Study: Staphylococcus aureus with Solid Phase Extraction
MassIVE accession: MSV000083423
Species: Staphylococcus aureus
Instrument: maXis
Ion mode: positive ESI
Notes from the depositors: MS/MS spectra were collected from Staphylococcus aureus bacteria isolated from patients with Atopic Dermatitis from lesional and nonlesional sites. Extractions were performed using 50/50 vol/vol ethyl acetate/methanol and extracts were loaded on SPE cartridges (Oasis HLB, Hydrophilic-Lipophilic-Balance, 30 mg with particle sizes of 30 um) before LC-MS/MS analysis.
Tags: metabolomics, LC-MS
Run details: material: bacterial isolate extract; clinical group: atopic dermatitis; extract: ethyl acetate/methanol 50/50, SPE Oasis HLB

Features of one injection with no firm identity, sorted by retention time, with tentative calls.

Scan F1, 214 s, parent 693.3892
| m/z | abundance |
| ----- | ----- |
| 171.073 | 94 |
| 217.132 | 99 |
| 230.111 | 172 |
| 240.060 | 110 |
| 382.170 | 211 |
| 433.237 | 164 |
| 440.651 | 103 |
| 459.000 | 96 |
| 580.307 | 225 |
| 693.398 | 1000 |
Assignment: C35H54N6NaO7+; most likely C35H54N6O7 as [M+Na]+. No structure assigned. Class: Polypeptides. Another ion of the same compound would help confirm this. Confidence 0.88.

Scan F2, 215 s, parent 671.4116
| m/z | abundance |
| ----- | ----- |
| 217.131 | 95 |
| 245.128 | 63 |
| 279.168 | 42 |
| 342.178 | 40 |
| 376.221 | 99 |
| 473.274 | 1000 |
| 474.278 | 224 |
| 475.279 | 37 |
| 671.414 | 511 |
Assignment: Tentatively CC(C)CC(NC(=O)C(Cc1ccccc1)NC(=O)C1CCCN1C(=O)C1CCCN1C(=O)C(NC(=O)C(N)C(C)C)C(C)C)C(=O)O or a related isomer (C35H54N6O7, [M+H]+). Class: Polypeptides. Confidence 0.58.
Possible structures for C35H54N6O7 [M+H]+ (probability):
  58% CC(C)CC(NC(=O)C(Cc1ccccc1)NC(=O)C1CCCN1C(=O)C1CCCN1C(=O)C(NC(=O)C(N)C(C)C)C(C)C)C(=O)O
  5% CCC(C)C(NC(=O)C(Cc1ccccc1)NC(=O)C1CCCN1C(=O)C1CCCN1C(=O)C(NC(=O)C(N)C(C)C)C(C)C)C(=O)O (in silico)
  37% not listed
Assigned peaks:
  245.128: C14H17N2O2+
  671.414: C35H55N6O7+ precursor

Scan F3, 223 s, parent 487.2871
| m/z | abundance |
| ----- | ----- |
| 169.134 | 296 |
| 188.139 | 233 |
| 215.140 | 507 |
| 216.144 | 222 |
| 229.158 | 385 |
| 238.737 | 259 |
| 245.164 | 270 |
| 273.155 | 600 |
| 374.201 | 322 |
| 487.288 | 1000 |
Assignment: Tentative composition C26H39N4O5+. This scan alone may not settle the call. Confidence 0.73.
Assigned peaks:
  169.134: C9H17N2O+
  188.139: C8H18N3O2+
  229.158: C16H21O+
  245.164: C15H21N2O+
  273.155: C11H21N4O4+
  487.288: C26H39N4O5+ precursor

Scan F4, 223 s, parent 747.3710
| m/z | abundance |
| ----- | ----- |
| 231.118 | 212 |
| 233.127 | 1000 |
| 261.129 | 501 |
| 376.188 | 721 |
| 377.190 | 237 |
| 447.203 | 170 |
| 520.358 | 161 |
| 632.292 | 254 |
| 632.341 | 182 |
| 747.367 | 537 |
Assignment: C39H51N6O9+; most likely C39H50N6O9 as [M+H]+. No structure assigned. Class: Polypeptides. This scan alone may not settle the call. Confidence 0.89.
Possible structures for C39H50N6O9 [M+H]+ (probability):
  14% CC(C)CC(NC(=O)C(Cc1ccccc1)NC(=O)C1CCC(=O)N1)C(=O)N1CCCC1C(=O)NC(Cc1ccc(O)cc1)C(=O)N1CCCC1C(=O)O (in silico)
  86% not listed
Assigned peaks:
  233.127: C13H17N2O2+
  632.292: C35H42N3O8+
  632.341: C35H46N5O6+
  747.367: C39H51N6O9+ precursor

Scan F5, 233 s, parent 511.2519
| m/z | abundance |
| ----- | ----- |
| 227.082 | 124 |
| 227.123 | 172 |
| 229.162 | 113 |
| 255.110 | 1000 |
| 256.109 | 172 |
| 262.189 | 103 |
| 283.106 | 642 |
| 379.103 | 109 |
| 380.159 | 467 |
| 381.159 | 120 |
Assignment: C27H35N4O6+; most likely C27H34N4O6 as [M+H]+. No structure assigned. This scan alone may not settle the call. Confidence 0.90.
Assigned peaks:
  227.123: C7H19N2O6+
  229.162: C10H21N4O2+
  262.189: C15H24N3O+
  283.106: C16H15N2O3+

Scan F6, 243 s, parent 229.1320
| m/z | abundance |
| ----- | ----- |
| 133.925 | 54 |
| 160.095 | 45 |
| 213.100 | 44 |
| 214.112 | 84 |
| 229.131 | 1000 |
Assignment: Tentative composition C14H17N2O+. Confidence 0.51.
Possible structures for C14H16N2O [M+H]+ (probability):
  28% 7-methoxy-1,2,3,4-tetrahydroacridin-9-amine, COc1ccc2nc3c(c(N)c2c1)CCCC3
  72% not listed
Assigned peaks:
  213.100: C13H13N2O+
  229.131: C14H17N2O+ precursor

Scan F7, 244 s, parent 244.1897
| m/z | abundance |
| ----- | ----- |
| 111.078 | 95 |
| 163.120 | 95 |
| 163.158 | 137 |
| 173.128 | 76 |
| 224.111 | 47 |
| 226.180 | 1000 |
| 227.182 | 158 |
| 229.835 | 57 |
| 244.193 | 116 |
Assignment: Likely N-Undecanoylglycine, CCCCCCCCCCC(=O)NCC(=O)O or a close isomer (C13H25NO3, [M+H]+). Confidence 0.76.
Possible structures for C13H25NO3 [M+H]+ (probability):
  76% N-Undecanoylglycine, CCCCCCCCCCC(=O)NCC(=O)O
  24% not listed
Assigned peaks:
  226.180: C13H24NO2+
  244.193: C13H26NO3+ precursor

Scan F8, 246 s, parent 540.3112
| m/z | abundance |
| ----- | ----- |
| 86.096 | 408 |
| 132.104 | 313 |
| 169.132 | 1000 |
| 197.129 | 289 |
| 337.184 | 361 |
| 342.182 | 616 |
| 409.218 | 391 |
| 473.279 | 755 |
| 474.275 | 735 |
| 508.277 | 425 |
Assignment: Fragments with one fitting formula: 86.096 C5H12N+.

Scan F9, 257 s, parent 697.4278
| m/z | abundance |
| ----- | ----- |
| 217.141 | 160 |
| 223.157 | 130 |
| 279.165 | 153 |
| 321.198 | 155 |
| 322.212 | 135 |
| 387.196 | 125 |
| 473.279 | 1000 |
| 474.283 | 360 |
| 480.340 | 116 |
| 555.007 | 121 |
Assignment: C37H57N6O7+; most likely C37H56N6O7 as [M+H]+. No structure assigned. Class: Polypeptides. This scan alone may not settle the call. Confidence 0.87.
Assigned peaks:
  279.165: C10H23N4O5+

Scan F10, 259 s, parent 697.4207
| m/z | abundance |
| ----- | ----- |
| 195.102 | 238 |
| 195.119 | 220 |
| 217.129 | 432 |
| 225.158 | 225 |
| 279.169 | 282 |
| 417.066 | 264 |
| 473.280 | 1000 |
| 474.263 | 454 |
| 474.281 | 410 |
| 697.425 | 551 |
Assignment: C37H57N6O7+; most likely C37H56N6O7 as [M+H]+. No structure assigned. Class: Polypeptides. This scan alone may not settle the call. Confidence 0.82.
Assigned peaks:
  195.102: C11H15O3+
  217.129: C8H17N4O3+
  225.158: C12H21N2O2+
  279.169: C15H23N2O3+
  697.425: C37H57N6O7+ precursor

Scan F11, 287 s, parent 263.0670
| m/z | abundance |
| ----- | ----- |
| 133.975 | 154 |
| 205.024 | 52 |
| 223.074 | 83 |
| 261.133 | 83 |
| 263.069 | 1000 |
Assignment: Ion formula C15H12NaO3+; adduct and structure open. Another ion of the same compound would help confirm this.

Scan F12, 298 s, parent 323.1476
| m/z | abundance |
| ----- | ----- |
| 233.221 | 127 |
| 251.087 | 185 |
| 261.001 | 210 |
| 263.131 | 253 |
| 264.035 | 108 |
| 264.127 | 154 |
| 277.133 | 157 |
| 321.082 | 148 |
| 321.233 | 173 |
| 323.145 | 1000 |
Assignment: Tentative composition C15H24NaO6+. This scan alone may not settle the call. Much of the strong signal is not assigned to this ion.

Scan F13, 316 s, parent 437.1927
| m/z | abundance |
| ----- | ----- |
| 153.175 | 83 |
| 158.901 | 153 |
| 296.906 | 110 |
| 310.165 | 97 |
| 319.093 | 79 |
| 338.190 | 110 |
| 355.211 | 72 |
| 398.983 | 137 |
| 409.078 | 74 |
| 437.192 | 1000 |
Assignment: Tentative composition C24H30NaO6+. Another ion of the same compound would help confirm this.

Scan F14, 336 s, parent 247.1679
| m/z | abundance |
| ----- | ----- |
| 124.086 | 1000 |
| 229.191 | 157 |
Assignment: Tentative composition C12H19N6+. This scan alone may not settle the call. Confidence 0.76.
Assigned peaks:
  124.086: C6H10N3+

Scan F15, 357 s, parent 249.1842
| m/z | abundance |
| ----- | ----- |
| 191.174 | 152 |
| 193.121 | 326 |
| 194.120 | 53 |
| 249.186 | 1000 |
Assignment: C16H25O2+; most likely C16H24O2 as [M+H]+. No structure assigned. Confidence 0.72.
Assigned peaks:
  193.121: C12H17O2+
  249.186: C16H25O2+ precursor

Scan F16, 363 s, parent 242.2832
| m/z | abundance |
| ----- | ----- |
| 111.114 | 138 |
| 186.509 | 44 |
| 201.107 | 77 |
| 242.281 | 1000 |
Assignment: Tentative composition C16H36N+. This scan alone may not settle the call.

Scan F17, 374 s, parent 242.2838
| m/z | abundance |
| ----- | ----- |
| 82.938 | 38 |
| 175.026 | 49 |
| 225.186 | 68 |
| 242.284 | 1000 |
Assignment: Tentative composition C16H36N+.

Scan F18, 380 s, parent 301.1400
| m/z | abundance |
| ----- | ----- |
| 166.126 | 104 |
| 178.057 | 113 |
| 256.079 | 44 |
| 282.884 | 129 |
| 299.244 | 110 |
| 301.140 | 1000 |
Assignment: Tentative composition C16H22NaO4+. This scan alone may not settle the call.

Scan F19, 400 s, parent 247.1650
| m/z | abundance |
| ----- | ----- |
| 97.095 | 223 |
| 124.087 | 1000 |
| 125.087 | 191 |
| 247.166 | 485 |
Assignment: Tentative composition C12H19N6+. This scan alone may not settle the call. Confidence 0.86.
Assigned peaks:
  124.087: C6H10N3+
  247.166: C12H19N6+ precursor

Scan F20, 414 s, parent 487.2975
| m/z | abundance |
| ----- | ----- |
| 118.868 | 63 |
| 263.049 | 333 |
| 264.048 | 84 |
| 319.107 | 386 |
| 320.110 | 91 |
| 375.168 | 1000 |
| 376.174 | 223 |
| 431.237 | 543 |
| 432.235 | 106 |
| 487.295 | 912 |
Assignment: Tentatively CC(C)(C)c1cc2c(c(C(C)(C)C)c1)OP(=O)(O)Oc1c(cc(C(C)(C)C)cc1C(C)(C)C)C2 (C29H43O4P, [M+H]+). Confidence 0.51.
Possible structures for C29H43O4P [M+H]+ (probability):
  51% CC(C)(C)c1cc2c(c(C(C)(C)C)c1)OP(=O)(O)Oc1c(cc(C(C)(C)C)cc1C(C)(C)C)C2
  4% CC(C)(C)c1ccc2c(C(C)(C)C)c1Cc1c(C(C)(C)C)ccc(c1C(C)(C)C)OP(=O)(O)O2
  4% COP1(=O)Oc2c(cc(C(C)(C)C)cc2C(C)(C)C)-c2cc(C(C)(C)C)cc(C(C)(C)C)c2O1
  4% CC(C)(C)c1cc2c(c(C(C)(C)C)c1)Cc1c(cc(C(C)(C)C)cc1C(C)(C)C)OP(=O)(O)O2
  37% not listed
Assigned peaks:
  319.107: C17H20O4P+
  375.168: C21H28O4P+
  431.237: C25H36O4P+
  487.295: C29H44O4P+ precursor

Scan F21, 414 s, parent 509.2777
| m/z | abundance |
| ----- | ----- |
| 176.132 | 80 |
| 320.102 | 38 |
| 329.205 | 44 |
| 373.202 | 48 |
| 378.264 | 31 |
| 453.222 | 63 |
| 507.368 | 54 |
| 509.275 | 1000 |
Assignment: Tentative composition C29H43NaO4P+. Another ion of the same compound would help confirm this.

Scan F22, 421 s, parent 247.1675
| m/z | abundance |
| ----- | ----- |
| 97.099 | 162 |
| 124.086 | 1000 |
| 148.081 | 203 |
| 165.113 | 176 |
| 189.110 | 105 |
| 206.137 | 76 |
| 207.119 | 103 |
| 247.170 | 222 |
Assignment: Tentative composition C12H19N6+. This scan alone may not settle the call. Confidence 0.89.
Assigned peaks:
  97.099: C7H13+
  124.086: C6H10N3+
  165.113: C8H13N4+
  206.137: C10H16N5+

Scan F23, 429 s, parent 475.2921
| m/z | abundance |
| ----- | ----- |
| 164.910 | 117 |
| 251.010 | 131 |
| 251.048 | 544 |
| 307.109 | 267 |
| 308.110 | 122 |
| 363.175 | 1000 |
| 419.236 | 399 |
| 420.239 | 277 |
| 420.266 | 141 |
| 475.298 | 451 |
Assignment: Ion formula C28H44O4P+; adduct and structure open.

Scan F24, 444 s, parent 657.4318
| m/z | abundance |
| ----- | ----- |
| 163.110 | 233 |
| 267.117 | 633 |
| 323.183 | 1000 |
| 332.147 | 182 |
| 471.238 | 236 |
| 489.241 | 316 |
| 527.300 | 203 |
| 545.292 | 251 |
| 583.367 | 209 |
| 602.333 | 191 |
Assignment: Tentatively CC(C)(C)c1cc(CCC(=O)OCC(CO)(CO)COC(=O)CCc2cc(C(C)(C)C)c(O)c(C(C)(C)C)c2)cc(C(C)(C)C)c1O (C39H60O8, [M+H]+). Class: Benzene and substituted derivatives. This scan alone may not settle the call. Confidence 0.53.
Possible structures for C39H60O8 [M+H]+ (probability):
  53% CC(C)(C)c1cc(CCC(=O)OCC(CO)(CO)COC(=O)CCc2cc(C(C)(C)C)c(O)c(C(C)(C)C)c2)cc(C(C)(C)C)c1O
  3% CC(C)(C)c1cc(CCC(=O)OCC(C)(COC(=O)CCc2cc(C(C)(C)C)c(O)c(C(C)(C)C)c2)C(O)O)cc(C(C)(C)C)c1O
  44% not listed
Assigned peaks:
  163.110: C11H15O+
  267.117: C21H15+
  323.183: C18H27O5+
  471.238: C27H35O7+
  527.300: C31H43O7+
  583.367: C35H51O7+

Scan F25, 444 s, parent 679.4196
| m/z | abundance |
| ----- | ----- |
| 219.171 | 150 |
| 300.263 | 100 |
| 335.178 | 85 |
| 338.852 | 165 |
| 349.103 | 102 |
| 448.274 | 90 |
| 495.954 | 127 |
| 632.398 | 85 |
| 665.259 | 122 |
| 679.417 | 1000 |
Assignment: Ion formula C39H60NaO8+; adduct and structure open. Class: Benzene and substituted derivatives. Another ion of the same compound would help confirm this. Confidence 0.93.
Assigned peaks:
  219.171: C13H24NaO+
  679.417: C39H60NaO8+ precursor

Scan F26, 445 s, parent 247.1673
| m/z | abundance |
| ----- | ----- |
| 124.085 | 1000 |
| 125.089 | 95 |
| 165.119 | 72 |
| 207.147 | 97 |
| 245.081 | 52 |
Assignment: Ion formula C12H19N6+; adduct and structure open. This scan alone may not settle the call. Confidence 0.94.
Assigned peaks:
  124.085: C6H10N3+

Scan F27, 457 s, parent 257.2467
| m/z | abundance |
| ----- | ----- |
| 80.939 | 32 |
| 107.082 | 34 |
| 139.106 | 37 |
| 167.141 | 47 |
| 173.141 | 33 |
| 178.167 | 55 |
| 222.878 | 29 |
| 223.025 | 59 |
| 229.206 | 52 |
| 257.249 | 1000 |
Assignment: Tentative composition C16H33O2+. This scan alone may not settle the call.

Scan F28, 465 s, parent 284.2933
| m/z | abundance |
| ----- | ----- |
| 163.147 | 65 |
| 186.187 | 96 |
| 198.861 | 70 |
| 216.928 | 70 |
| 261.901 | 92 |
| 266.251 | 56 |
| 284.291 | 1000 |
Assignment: Tentative composition C18H38NO+.

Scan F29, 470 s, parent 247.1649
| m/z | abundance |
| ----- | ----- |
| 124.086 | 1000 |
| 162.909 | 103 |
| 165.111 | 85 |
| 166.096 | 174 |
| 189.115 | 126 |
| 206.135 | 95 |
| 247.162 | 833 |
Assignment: The ion at 124.086 would be the monomer if this is a proton-bound dimer. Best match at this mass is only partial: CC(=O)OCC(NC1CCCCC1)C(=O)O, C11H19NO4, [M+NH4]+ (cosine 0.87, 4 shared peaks).

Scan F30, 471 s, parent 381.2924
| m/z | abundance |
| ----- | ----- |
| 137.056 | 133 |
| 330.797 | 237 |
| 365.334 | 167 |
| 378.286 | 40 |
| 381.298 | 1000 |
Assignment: Ion formula C21H42NaO4+; adduct and structure open. Another ion of the same compound would help confirm this.

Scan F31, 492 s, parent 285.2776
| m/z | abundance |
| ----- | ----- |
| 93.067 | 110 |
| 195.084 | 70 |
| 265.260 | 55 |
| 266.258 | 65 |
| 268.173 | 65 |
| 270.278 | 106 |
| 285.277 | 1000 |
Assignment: Ion formula C18H37O2+; adduct and structure open. This scan alone may not settle the call.

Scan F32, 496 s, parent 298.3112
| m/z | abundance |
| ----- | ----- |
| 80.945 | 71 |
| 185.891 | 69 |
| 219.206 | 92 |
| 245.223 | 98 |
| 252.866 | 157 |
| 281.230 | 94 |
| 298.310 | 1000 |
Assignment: Tentative composition C19H40NO+. This scan alone may not settle the call.

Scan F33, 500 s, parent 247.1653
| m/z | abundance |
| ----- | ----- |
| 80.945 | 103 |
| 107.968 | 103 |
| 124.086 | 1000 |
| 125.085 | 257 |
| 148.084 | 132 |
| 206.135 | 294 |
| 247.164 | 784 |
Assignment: Tentative composition C12H19N6+. This scan alone may not settle the call. Confidence 0.86.
Assigned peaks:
  124.086: C6H10N3+
  247.164: C12H19N6+ precursor

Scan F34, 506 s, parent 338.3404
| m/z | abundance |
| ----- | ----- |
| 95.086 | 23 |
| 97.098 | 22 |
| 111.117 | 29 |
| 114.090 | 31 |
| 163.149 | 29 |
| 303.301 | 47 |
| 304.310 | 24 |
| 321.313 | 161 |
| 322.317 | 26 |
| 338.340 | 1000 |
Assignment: Likely the lipid FA 22:1 amide (C22H43NO, [M+H]+). Confidence 0.90.
Assigned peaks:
  95.086: C7H11+
  111.117: C8H15+
  114.090: C6H12NO+
  163.149: C12H19+
  303.301: C22H39+
  321.313: C22H41O+
  338.340: C22H44NO+ precursor
